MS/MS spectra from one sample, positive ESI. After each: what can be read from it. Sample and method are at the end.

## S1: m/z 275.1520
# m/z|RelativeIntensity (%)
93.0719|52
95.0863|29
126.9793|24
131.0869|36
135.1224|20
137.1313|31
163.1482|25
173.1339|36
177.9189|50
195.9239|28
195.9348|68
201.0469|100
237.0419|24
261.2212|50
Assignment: By mass alone: 163.1482 C12H19+, 95.0863 C7H11+. Observed at 5.9 min.

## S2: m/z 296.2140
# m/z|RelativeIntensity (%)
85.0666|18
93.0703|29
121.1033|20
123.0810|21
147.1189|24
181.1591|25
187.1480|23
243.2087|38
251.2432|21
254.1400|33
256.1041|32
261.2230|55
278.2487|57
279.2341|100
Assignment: By mass alone: 93.0703 C7H9+. Observed at 5.9 min.

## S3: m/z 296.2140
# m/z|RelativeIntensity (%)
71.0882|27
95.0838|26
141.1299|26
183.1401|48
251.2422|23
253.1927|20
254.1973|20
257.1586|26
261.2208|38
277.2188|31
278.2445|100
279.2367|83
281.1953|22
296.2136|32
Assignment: No confident match or formula. Observed at 5.9 min.

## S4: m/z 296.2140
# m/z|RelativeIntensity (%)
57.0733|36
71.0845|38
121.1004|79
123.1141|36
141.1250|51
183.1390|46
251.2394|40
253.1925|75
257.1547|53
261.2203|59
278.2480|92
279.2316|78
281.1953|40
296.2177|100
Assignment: No annotation. Observed at 5.9 min.

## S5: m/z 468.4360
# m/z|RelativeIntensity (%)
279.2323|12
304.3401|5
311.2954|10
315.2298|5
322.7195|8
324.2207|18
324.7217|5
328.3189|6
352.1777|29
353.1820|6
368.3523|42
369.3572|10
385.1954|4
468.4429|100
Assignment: Unknown. Observed at 6.0 min.

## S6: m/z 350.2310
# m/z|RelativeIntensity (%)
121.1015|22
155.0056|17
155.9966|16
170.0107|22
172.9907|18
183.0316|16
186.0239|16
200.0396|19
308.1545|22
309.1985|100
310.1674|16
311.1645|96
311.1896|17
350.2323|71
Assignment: By mass alone: 121.1015 C9H13+. Observed at 6.0 min.

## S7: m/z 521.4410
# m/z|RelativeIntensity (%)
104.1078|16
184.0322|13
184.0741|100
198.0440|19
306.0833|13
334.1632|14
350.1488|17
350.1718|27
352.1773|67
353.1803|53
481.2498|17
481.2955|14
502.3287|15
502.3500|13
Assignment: By mass alone: 104.1078 C5H14NO+. Often a marker: 104.1078 (choline); isomers are possible. Observed at 6.0 min.

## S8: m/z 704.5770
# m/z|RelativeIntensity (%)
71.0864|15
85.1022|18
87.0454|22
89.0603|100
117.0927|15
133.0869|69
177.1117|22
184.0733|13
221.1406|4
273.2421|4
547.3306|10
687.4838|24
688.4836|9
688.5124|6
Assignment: By mass alone: 133.0869 C6H13O3+, 89.0603 C4H9O2+, 71.0864 C5H11+. Often a marker: 133.0869 (polyethylene glycol unit), 89.0603 (polyethylene glycol unit); isomers are possible. Observed at 6.0 min.

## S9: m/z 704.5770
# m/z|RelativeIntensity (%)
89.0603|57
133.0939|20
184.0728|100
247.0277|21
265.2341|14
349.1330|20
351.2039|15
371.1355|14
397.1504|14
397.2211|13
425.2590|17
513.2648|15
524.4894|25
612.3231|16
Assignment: By mass alone: 89.0603 C4H9O2+. Often a marker: 89.0603 (polyethylene glycol unit); isomers are possible. Observed at 6.0 min.

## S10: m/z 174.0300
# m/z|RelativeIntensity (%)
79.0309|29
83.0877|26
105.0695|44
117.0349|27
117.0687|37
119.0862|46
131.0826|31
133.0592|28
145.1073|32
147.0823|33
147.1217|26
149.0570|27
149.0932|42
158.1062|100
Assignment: Unassigned. Observed at 6.0 min.

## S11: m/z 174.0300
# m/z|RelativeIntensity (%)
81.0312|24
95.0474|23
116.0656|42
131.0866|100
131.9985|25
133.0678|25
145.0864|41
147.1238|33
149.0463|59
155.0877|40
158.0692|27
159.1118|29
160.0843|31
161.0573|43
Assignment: Unknown. Observed at 6.0 min.

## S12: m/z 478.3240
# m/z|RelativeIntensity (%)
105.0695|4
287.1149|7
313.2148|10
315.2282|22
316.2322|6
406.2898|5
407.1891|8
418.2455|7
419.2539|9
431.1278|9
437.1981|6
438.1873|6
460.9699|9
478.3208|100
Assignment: By mass alone: 105.0695 C8H9+. Observed at 6.0 min.

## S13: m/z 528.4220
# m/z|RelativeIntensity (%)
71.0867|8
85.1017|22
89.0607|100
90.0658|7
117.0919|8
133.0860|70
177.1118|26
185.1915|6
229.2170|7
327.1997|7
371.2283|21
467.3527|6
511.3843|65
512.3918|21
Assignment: By mass alone: 117.0919 C6H13O2+, 85.1017 C6H13+. Observed at 6.1 min.

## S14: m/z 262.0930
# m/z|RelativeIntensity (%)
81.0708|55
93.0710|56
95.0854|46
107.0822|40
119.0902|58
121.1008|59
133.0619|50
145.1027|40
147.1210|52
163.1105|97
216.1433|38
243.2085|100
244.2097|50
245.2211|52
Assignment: Tentative composition C10H16NO7+. The call may need more than this one scan. Observed at 6.1 min.

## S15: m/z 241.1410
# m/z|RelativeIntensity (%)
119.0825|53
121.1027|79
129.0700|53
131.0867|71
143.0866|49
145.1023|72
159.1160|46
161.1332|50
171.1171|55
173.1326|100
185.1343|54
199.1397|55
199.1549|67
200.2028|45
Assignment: Unassigned. Observed at 6.1 min.

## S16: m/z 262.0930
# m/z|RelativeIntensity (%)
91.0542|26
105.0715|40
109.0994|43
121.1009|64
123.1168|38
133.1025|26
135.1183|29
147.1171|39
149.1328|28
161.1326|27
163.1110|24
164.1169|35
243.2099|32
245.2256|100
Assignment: Tentative composition C10H16NO7+. The call may need more than this one scan. Observed at 6.1 min.

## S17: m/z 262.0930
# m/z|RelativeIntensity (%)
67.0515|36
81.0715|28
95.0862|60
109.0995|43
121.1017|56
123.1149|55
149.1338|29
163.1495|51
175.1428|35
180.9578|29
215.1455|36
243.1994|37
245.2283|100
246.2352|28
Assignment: Unknown. Observed at 6.2 min.

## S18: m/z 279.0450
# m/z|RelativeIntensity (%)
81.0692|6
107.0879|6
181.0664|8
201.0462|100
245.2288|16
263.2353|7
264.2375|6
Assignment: Candidate ion formulas, none certain: C14H13Cl2N2+ (score 0.55, explains 48%). If right, neutral C14H12Cl2N2, [M+H]+. Assuming C14H13Cl2N2+: peaks explained: 201.0462 C13H10Cl+, 81.0692 C6H9+. Observed at 6.2 min.

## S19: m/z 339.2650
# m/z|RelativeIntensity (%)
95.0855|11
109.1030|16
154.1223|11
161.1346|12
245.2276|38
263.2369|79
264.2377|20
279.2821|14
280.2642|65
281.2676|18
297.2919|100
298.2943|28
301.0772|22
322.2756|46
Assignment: By mass alone: 95.0855 C7H11+. Observed at 6.2 min.

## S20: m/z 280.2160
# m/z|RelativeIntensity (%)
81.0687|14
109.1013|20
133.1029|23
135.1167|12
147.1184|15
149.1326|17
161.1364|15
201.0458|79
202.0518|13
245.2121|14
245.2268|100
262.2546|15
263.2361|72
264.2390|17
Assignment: No confident match or formula. Observed at 6.2 min.

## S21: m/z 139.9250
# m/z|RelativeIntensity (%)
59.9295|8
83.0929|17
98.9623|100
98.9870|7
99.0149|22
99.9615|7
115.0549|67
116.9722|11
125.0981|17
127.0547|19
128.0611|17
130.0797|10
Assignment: Unassigned. Observed at 6.2 min.

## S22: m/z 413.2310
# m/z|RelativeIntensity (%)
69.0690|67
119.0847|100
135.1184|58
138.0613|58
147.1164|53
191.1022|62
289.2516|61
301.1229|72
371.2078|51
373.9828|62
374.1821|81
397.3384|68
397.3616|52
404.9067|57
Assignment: Tentative composition C23H34NaO5+. Observed at 6.2 min.

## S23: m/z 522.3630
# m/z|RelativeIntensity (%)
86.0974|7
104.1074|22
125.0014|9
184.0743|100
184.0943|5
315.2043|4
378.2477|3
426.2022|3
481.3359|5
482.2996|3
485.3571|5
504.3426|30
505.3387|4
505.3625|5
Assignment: By mass alone: 104.1074 C5H14NO+, 86.0974 C5H12N+. Often a marker: 104.1074 (choline); isomers are possible. Observed at 6.2 min.

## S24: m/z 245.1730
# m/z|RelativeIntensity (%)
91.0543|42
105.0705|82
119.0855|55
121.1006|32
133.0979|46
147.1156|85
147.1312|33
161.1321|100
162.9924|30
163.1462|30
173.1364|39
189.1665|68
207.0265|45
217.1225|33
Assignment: Unknown. Observed at 6.2 min.

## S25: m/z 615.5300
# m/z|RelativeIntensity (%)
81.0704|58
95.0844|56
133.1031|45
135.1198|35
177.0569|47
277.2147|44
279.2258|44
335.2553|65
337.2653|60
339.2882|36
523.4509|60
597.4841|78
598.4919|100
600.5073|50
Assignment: By mass alone: 81.0704 C6H9+. Observed at 6.2 min.

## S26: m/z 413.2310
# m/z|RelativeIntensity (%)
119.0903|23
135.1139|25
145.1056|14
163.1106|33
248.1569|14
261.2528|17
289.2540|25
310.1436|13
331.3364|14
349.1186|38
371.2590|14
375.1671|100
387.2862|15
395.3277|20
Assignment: Tentative composition C23H34NaO5+. This scan alone may not settle the call. Observed at 6.2 min.

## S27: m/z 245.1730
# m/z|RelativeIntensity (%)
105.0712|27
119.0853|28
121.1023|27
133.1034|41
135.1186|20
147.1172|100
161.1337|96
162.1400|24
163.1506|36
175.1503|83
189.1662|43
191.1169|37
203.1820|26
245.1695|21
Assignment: Unassigned. Observed at 6.2 min.

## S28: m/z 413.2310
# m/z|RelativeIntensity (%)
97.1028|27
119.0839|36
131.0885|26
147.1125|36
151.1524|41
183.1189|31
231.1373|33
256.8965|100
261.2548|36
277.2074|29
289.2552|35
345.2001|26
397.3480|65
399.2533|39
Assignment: Tentative composition C23H34NaO5+. Observed at 6.2 min.

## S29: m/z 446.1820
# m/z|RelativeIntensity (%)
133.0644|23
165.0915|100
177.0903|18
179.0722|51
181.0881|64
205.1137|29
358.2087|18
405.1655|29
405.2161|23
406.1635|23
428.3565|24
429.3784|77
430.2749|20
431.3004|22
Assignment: Tentative composition C23H28NO8+. Observed at 6.3 min.

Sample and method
Species: Lecanicillium psalliotae
Mass spectrometer: Xevo TQ MS
Strain: H35
Medium: white rice
Dataset: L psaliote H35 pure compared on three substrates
